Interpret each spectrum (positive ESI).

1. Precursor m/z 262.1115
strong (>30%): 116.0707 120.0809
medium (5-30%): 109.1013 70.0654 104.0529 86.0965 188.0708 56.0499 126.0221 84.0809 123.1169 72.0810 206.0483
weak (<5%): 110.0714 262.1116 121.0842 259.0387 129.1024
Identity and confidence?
Ion formula C11H20NO4S+; adduct and structure open. A better scan would help confirm this. Estimated probability 0.91. RT 1.7 min.
Assigned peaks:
- 262.1116 C11H20NO4S+ precursor
- 206.0483 C7H12NO4S+ loss of C4H8
- 126.0221 C2H8NO3S+
- 123.1169 C9H15+
- 120.0809 C8H10N+
- 116.0707 C5H10NO2+
- 109.1013 C8H13+
- 104.0529 C4H10NS+
- 86.0965 C5H12N+
- 84.0809 C5H10N+
- 72.0810 C4H10N+
- 70.0654 C4H8N+
- 56.0499 C3H6N+

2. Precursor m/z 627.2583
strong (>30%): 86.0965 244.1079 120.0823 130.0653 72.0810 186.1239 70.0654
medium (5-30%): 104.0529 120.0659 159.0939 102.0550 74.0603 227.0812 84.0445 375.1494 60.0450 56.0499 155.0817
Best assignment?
Fragments with one fitting formula: 130.0653 C9H8N+, 120.0659 C4H10NO3+, 102.0550 C4H8NO2+, 86.0965 C5H12N+, 84.0445 C4H6NO+, 74.0603 C3H8NO+, 72.0810 C4H10N+, 70.0654 C4H8N+, 60.0450 C2H6NO+, 56.0499 C3H6N+. No confident formula. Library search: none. RT 3.1 min.

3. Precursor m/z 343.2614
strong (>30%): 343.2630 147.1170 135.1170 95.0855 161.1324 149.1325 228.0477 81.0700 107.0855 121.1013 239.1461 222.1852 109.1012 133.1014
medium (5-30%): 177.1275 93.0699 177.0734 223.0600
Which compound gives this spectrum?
Tentative composition C23H35O2+. Estimated probability 0.84. RT 4.2 min.
Assigned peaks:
- 343.2630 C23H35O2+ precursor
- 177.1275 C12H17O+
- 161.1324 C12H17+
- 149.1325 C11H17+
- 147.1170 C11H15+
- 135.1170 C10H15+
- 133.1014 C10H13+
- 121.1013 C9H13+
- 109.1012 C8H13+
- 107.0855 C8H11+
- 95.0855 C7H11+
- 93.0699 C7H9+
- 81.0700 C6H9+

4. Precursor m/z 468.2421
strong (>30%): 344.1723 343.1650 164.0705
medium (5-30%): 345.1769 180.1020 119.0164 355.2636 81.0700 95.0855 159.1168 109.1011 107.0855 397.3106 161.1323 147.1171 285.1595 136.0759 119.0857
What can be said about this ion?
Fragments with one fitting formula: 161.1323 C12H17+, 159.1168 C12H15+, 147.1171 C11H15+, 119.0857 C9H11+, 109.1011 C8H13+, 107.0855 C8H11+, 95.0855 C7H11+, 81.0700 C6H9+. No confident formula. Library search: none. RT 4.6 min.

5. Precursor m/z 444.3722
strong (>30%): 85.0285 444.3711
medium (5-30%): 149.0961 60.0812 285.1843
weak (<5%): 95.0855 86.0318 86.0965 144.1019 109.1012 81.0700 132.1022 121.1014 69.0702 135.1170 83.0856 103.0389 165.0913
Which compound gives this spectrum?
Fragments with one fitting formula: 85.0285 C4H5O2+, 60.0812 C3H10N+. No confident formula. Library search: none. RT 4.9 min.

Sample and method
Organism or sample type: Mus musculus
MS platform: Q-Exactive
Preparation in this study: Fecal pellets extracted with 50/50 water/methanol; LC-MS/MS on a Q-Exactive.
Study design: Fecal pellets were collected repeatedly over several weeks from male LDLR knockout mice on a high-fat diet. Mice were housed either in a chamber with intermittent hypoxia (IHH) or on the counter in room air, with different exposure durations. The study looks at how the exposure changes the fecal metabolome over time.
Genotype: LDLR knockout
Cage: 8
Setting: On counter
Dose: 6 weeks
Extract: 50/50 water/methanol
Medium: high-fat diet
Time: collection 3
Latitude and longitude as deposited: 32.84 N, 117.26 W
Material: feces
Treatment: room air control
Dataset: Mouse Fecal Metabolites
Accession: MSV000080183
